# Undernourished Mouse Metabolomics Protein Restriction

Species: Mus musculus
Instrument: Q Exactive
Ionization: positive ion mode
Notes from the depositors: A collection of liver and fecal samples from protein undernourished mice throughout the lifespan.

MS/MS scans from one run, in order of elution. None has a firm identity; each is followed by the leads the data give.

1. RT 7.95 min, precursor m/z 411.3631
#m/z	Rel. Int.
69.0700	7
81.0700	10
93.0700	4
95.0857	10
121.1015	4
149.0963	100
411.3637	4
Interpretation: Likely formula C29H46O ([M+H]+, ion C29H47O+). Estimated probability 0.83.
Annotated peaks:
- 69.0700 C5H9+
- 81.0700 C6H9+
- 93.0700 C7H9+
- 95.0857 C7H11+
- 121.1015 C9H13+
- 149.0963 C10H13O+
- 411.3637 C29H47O+ precursor
Structure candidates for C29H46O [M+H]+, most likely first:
- CC(C)=CCCC(C)CCCC(C)=CCCC1(C)CCc2cc(C)c(C)c(C)c2O1: 13%
- CC(C)=CCCC(C)=CCCC(C)CCCC1(C)CCc2c(C)cc(C)c(C)c2O1 (in silico): 7%
- none of these: 80%

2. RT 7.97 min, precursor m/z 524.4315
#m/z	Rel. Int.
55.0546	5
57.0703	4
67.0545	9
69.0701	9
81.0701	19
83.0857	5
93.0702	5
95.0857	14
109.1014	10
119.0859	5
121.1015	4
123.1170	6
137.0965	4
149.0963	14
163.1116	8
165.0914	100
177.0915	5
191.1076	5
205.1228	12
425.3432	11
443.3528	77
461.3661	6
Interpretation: Likely formula C31H54O5 ([M+NH4]+, ion C31H58NO5+). Estimated probability 0.87.
Annotated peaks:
- 55.0546 C4H7+
- 57.0703 C4H9+
- 67.0545 C5H7+
- 69.0701 C5H9+
- 81.0701 C6H9+
- 83.0857 C6H11+
- 93.0702 C7H9+
- 95.0857 C7H11+
- 109.1014 C8H13+
- 119.0859 C9H11+
- 121.1015 C9H13+
- 123.1170 C9H15+
- 137.0965 C9H13O+
- 149.0963 C10H13O+
- 163.1116 C11H15O+
- 165.0914 C10H13O2+
- 177.0915 C11H13O2+
- 191.1076 C12H15O2+
- 205.1228 C13H17O2+
- 425.3432 C29H45O2+
- 443.3528 C29H47O3+

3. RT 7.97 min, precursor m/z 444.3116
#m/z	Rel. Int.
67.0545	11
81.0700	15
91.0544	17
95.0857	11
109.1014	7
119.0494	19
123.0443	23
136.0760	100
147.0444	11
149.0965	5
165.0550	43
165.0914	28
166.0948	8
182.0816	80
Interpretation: Tentatively the lipid FA 18:2 amide of tyrosine (C27H41NO4, [M+H]+). Estimated probability 0.58.
Annotated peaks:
- 67.0545 C5H7+
- 81.0700 C6H9+
- 91.0544 C7H7+
- 95.0857 C7H11+
- 109.1014 C8H13+
- 119.0494 C8H7O+
- 123.0443 C7H7O2+
- 136.0760 C8H10NO+
- 147.0444 C9H7O2+
- 149.0965 C10H13O+
- 165.0550 C9H9O3+
- 165.0914 C10H13O2+
- 182.0816 C9H12NO3+

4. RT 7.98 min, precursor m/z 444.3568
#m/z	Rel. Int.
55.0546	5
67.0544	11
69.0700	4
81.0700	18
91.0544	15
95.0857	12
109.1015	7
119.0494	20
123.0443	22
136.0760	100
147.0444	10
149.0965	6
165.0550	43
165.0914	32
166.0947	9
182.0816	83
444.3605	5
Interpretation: The ion is C29H47O3+. What was isolated is the M+1 isotope of that ion. Estimated probability 0.90.

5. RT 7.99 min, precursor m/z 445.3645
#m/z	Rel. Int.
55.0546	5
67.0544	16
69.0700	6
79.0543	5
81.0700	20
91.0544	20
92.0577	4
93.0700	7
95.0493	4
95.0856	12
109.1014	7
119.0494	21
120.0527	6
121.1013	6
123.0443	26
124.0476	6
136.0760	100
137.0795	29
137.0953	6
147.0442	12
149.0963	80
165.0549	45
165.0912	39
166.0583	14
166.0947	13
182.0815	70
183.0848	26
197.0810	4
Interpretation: Candidate ion formulas, none certain: C24H49N2O5+ 0.79. Top candidate: [M+H]+ of C24H48N2O5. Under C24H49N2O5+: main product ions: 197.0810 C10H13O4+, 182.0815 C9H12NO3+, 165.0912 C10H13O2+, 165.0549 C9H9O3+, 149.0963 C10H13O+, 147.0442 C9H7O2+, 137.0953 C9H13O+, 136.0760 C8H10NO+, 123.0443 C7H7O2+, 121.1013 C9H13+, 119.0494 C8H7O+, 109.1014 C8H13+, 95.0856 C7H11+, 95.0493 C6H7O+, 93.0700 C7H9+, 91.0544 C7H7+, 81.0700 C6H9+, 79.0543 C6H7+, 69.0700 C5H9+, 67.0544 C5H7+, 55.0546 C4H7+.

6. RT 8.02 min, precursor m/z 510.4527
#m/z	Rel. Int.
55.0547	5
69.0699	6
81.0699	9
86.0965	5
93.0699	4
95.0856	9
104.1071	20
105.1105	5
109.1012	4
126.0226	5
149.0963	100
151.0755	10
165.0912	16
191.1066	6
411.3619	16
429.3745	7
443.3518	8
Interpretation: Ion formula probably C31H60NO4+. The call may need more than this one scan. Estimated probability 0.73.
Annotated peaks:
- 55.0547 C4H7+
- 69.0699 C5H9+
- 81.0699 C6H9+
- 86.0965 C5H12N+
- 93.0699 C7H9+
- 95.0856 C7H11+
- 104.1071 C5H14NO+
- 109.1012 C8H13+
- 149.0963 C10H13O+
- 151.0755 C9H11O2+
- 165.0912 C10H13O2+
- 191.1066 C12H15O2+
- 411.3619 C29H47O+
- 429.3745 C29H49O2+

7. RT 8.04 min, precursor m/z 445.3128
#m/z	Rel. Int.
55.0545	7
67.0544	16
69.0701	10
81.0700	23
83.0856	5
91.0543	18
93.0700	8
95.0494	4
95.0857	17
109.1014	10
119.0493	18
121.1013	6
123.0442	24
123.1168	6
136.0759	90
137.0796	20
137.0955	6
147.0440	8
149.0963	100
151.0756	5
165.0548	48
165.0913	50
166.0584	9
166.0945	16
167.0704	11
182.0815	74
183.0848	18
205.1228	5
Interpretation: Fragments with one fitting formula: 149.0963 C10H13O+, 136.0759 C8H10NO+, 123.1168 C9H15+, 123.0442 C7H7O2+, 121.1013 C9H13+, 109.1014 C8H13+, 95.0857 C7H11+, 93.0700 C7H9+, 91.0543 C7H7+, 81.0700 C6H9+, 69.0701 C5H9+, 67.0544 C5H7+, 55.0545 C4H7+. Commonly read as 136.0759 (tyrosine immonium), 91.0543 (benzyl or tropylium), though other structures fit.

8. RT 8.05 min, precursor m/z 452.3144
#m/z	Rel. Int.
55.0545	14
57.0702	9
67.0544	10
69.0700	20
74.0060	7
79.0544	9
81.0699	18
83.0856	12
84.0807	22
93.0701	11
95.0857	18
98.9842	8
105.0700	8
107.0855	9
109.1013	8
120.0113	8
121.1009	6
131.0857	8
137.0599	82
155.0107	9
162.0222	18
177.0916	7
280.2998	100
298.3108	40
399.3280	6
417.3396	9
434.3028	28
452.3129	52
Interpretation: Likely the lipid LPE O-17:1 (C22H46NO6P, [M+H]+). This scan alone may not settle the call. Estimated probability 0.87.
Annotated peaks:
- 55.0545 C4H7+
- 57.0702 C4H9+
- 67.0544 C5H7+
- 69.0700 C5H9+
- 79.0544 C6H7+
- 81.0699 C6H9+
- 83.0856 C6H11+
- 84.0807 C5H10N+
- 93.0701 C7H9+
- 95.0857 C7H11+
- 98.9842 H4O4P+
- 105.0700 C8H9+
- 107.0855 C8H11+
- 109.1013 C8H13+
- 121.1009 C9H13+
- 131.0857 C10H11+
- 137.0599 C8H9O2+
- 155.0107 C3H8O5P+
- 177.0916 C11H13O2+
- 280.2998 C19H38N+
- 298.3108 C19H40NO+
- 434.3028 C22H45NO5P+
- 452.3129 C22H47NO6P+ precursor

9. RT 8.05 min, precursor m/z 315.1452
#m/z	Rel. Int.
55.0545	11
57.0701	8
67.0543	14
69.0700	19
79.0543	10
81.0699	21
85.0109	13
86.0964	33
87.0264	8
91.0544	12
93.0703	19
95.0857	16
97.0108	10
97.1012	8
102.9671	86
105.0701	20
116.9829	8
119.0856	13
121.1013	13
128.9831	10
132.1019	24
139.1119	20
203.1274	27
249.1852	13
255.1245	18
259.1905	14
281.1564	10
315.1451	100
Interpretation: Mass differences fit H2S to 281.1564, C2H4O2 to 255.1245, C6H8O6 to 139.1119. Fragments with one fitting formula: 139.1119 C9H15O+, 121.1013 C9H13+, 119.0856 C9H11+, 105.0701 C8H9+, 97.1012 C7H13+, 95.0857 C7H11+, 93.0703 C7H9+, 91.0544 C7H7+, 86.0964 C5H12N+, 81.0699 C6H9+, 79.0543 C6H7+, 69.0700 C5H9+, 67.0543 C5H7+, 57.0701 C4H9+, 55.0545 C4H7+. Commonly read as 86.0964 (leucine or isoleucine immonium), though other structures fit.

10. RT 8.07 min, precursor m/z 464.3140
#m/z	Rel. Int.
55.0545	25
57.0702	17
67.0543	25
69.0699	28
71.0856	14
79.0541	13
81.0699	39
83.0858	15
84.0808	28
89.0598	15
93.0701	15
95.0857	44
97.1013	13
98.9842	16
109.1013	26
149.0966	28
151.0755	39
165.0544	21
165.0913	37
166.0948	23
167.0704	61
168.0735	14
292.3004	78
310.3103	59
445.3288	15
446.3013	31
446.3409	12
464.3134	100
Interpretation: Tentatively the lipid LPE O-18:2 (C23H46NO6P, [M+H]+). Estimated probability 0.59.
Annotated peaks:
- 55.0545 C4H7+
- 57.0702 C4H9+
- 67.0543 C5H7+
- 69.0699 C5H9+
- 71.0856 C5H11+
- 79.0541 C6H7+
- 81.0699 C6H9+
- 83.0858 C6H11+
- 84.0808 C5H10N+
- 93.0701 C7H9+
- 95.0857 C7H11+
- 97.1013 C7H13+
- 98.9842 H4O4P+
- 109.1013 C8H13+
- 149.0966 C10H13O+
- 151.0755 C9H11O2+
- 165.0544 C9H9O3+
- 165.0913 C10H13O2+
- 167.0704 C9H11O3+
- 292.3004 C20H38N+
- 310.3103 C20H40NO+
- 464.3134 C23H47NO6P+ precursor

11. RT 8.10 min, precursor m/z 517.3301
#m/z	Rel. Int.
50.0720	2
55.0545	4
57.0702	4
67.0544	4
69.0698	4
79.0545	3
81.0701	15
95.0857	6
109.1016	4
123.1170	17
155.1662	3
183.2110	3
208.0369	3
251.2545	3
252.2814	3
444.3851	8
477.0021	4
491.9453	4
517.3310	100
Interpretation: Tentatively the lipid PA O-24:3 (C27H49O7P, [M+H]+). This scan alone may not settle the call. Estimated probability 0.59.
Annotated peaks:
- 55.0545 C4H7+
- 57.0702 C4H9+
- 67.0544 C5H7+
- 69.0698 C5H9+
- 79.0545 C6H7+
- 81.0701 C6H9+
- 95.0857 C7H11+
- 109.1016 C8H13+
- 123.1170 C9H15+
- 183.2110 C13H27+
- 517.3310 C27H50O7P+ precursor

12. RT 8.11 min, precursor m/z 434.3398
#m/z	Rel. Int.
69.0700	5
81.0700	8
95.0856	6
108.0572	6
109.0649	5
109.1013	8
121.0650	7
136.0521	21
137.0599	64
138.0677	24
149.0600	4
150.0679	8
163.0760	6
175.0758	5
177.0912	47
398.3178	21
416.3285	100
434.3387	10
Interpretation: Candidate ion formulas, none certain: C25H44N3O3+ 0.60. Top candidate: [M+H]+ of C25H43N3O3. Under C25H44N3O3+: main product ions: 416.3285 C25H42N3O2+, 398.3178 C25H40N3O+, 177.0912 C11H13O2+, 175.0758 C11H11O2+, 163.0760 C10H11O2+, 149.0600 C9H9O2+, 137.0599 C8H9O2+, 121.0650 C8H9O+, 109.1013 C8H13+, 109.0649 C7H9O+, 95.0856 C7H11+, 81.0700 C6H9+, 69.0700 C5H9+. Mass differences fit H2O to 416.3285, 2 H2O to 398.3178.

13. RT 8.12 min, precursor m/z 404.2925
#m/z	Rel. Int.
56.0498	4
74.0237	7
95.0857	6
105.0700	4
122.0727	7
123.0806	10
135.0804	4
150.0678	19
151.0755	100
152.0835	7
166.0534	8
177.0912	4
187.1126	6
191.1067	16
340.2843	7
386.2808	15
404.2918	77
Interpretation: Candidate ion formulas, none certain: C23H38N3O3+ 0.83. Top candidate: [M+H]+ of C23H37N3O3. Under C23H38N3O3+: assigned ions: 386.2808 C23H36N3O2+, 191.1067 C12H15O2+, 187.1126 C13H15O+, 177.0912 C11H13O2+, 151.0755 C9H11O2+, 135.0804 C9H11O+, 123.0806 C8H11O+, 105.0700 C8H9+, 95.0857 C7H11+, 74.0237 C2H4NO2+, 56.0498 C3H6N+. Mass differences fit H2O to 386.2808.

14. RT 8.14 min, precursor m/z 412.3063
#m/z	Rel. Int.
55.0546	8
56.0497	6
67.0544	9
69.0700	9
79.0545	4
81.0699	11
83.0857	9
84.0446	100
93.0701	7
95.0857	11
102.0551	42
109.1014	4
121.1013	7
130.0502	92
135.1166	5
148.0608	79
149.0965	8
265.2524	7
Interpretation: Tentatively the lipid FA 18:1 amide of glutamic acid (C23H41NO5, [M+H]+). Estimated probability 0.52.
Annotated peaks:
- 55.0546 C4H7+
- 56.0497 C3H6N+
- 67.0544 C5H7+
- 69.0700 C5H9+
- 79.0545 C6H7+
- 81.0699 C6H9+
- 83.0857 C6H11+
- 84.0446 C4H6NO+
- 93.0701 C7H9+
- 95.0857 C7H11+
- 102.0551 C4H8NO2+
- 109.1014 C8H13+
- 121.1013 C9H13+
- 130.0502 C5H8NO3+
- 135.1166 C10H15+
- 148.0608 C5H10NO4+
- 149.0965 C10H13O+
- 265.2524 C18H33O+

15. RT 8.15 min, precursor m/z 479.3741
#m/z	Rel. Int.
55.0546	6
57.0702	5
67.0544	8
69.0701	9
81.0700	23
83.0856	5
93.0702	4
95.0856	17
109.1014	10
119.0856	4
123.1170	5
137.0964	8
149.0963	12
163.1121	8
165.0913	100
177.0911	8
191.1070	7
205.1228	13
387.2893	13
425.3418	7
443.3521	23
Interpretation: [M+H]+ of C29H50O5; a weak lead is Cc1c(C)c2c(c(C)c1O)CCC(C)(CCCC(C)CCCC(C)(O)CCC(O)C(C)(C)O)O2 or something close to it. Estimated probability 0.51.
Annotated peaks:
- 55.0546 C4H7+
- 57.0702 C4H9+
- 67.0544 C5H7+
- 69.0701 C5H9+
- 81.0700 C6H9+
- 83.0856 C6H11+
- 93.0702 C7H9+
- 95.0856 C7H11+
- 109.1014 C8H13+
- 119.0856 C9H11+
- 123.1170 C9H15+
- 137.0964 C9H13O+
- 149.0963 C10H13O+
- 163.1121 C11H15O+
- 165.0913 C10H13O2+
- 177.0911 C11H13O2+
- 191.1070 C12H15O2+
- 205.1228 C13H17O2+
- 425.3418 C29H45O2+
- 443.3521 C29H47O3+
Structure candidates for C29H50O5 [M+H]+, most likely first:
- Cc1c(C)c2c(c(C)c1O)CCC(C)(CCCC(C)CCCC(C)(O)CCC(O)C(C)(C)O)O2: 12%
- CCC(O)C(O)CCC(C)(O)CCCC(C)CCCC1(C)CCc2c(C)c(O)c(C)c(C)c2O1: 6%
- Cc1c(C)c2c(c(C)c1O)CCC(C)(CCCC(CO)CCCC(CO)CCCC(C)CO)O2: 4%
- none of these: 78%

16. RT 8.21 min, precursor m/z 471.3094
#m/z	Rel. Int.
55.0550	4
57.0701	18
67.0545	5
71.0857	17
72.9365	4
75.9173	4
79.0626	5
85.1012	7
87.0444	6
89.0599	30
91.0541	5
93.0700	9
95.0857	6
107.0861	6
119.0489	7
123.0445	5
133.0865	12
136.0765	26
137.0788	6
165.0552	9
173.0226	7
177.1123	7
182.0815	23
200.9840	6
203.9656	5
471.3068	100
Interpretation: Tentatively the lipid LPG O-16:0 (C22H47O8P, [M+H]+). This scan alone may not settle the call. Estimated probability 0.52.
Annotated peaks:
- 55.0550 C4H7+
- 57.0701 C4H9+
- 67.0545 C5H7+
- 71.0857 C5H11+
- 85.1012 C6H13+
- 87.0444 C4H7O2+
- 89.0599 C4H9O2+
- 91.0541 C7H7+
- 93.0700 C7H9+
- 95.0857 C7H11+
- 107.0861 C8H11+
- 119.0489 C8H7O+
- 123.0445 C7H7O2+
- 133.0865 C6H13O3+
- 165.0552 C9H9O3+
- 177.1123 C8H17O4+
- 471.3068 C22H48O8P+ precursor

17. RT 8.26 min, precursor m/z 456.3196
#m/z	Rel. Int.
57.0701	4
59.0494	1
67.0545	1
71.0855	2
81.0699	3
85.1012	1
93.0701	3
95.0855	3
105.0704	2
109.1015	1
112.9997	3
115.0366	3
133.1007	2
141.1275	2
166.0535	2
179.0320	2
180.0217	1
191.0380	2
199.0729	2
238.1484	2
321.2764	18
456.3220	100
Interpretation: Fragments with one fitting formula: 141.1275 C9H17O+, 133.1007 C10H13+, 109.1015 C8H13+, 105.0704 C8H9+, 95.0855 C7H11+, 93.0701 C7H9+, 85.1012 C6H13+, 81.0699 C6H9+, 71.0855 C5H11+, 67.0545 C5H7+, 59.0494 C3H7O+, 57.0701 C4H9+.

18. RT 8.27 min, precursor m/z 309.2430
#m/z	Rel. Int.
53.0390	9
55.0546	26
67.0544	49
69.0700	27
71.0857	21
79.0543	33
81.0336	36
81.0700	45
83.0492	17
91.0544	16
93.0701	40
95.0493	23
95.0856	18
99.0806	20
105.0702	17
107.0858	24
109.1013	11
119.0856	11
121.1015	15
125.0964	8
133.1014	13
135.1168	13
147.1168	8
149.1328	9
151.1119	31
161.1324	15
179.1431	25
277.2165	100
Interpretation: Tentatively the lipid FA 18:3;O methyl ester (C19H32O3, [M+H]+). Estimated probability 0.63.
Annotated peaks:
- 53.0390 C4H5+
- 55.0546 C4H7+
- 67.0544 C5H7+
- 69.0700 C5H9+
- 71.0857 C5H11+
- 79.0543 C6H7+
- 81.0336 C5H5O+
- 81.0700 C6H9+
- 83.0492 C5H7O+
- 91.0544 C7H7+
- 93.0701 C7H9+
- 95.0493 C6H7O+
- 95.0856 C7H11+
- 99.0806 C6H11O+
- 105.0702 C8H9+
- 107.0858 C8H11+
- 109.1013 C8H13+
- 119.0856 C9H11+
- 121.1015 C9H13+
- 125.0964 C8H13O+
- 133.1014 C10H13+
- 135.1168 C10H15+
- 147.1168 C11H15+
- 149.1328 C11H17+
- 151.1119 C10H15O+
- 161.1324 C12H17+
- 179.1431 C12H19O+
- 277.2165 C18H29O2+

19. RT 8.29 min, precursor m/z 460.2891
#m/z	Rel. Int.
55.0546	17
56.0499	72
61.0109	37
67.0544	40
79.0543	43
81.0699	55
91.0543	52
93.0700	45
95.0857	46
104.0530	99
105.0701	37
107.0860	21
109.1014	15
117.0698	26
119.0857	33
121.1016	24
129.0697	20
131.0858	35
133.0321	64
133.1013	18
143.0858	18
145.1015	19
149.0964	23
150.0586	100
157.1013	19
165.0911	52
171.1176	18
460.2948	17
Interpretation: Tentatively the lipid FA 22:6 amide of methionine (C27H41NO3S, [M+H]+). Estimated probability 0.68.
Annotated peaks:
- 55.0546 C4H7+
- 56.0499 C3H6N+
- 61.0109 C2H5S+
- 67.0544 C5H7+
- 79.0543 C6H7+
- 81.0699 C6H9+
- 91.0543 C7H7+
- 93.0700 C7H9+
- 95.0857 C7H11+
- 104.0530 C4H10NS+
- 105.0701 C8H9+
- 107.0860 C8H11+
- 109.1014 C8H13+
- 117.0698 C9H9+
- 119.0857 C9H11+
- 121.1016 C9H13+
- 129.0697 C10H9+
- 131.0858 C10H11+
- 133.0321 C5H9O2S+
- 133.1013 C10H13+
- 143.0858 C11H11+
- 145.1015 C11H13+
- 149.0964 C10H13O+
- 150.0586 C5H12NO2S+
- 157.1013 C12H13+
- 165.0911 C10H13O2+
- 171.1176 C13H15+
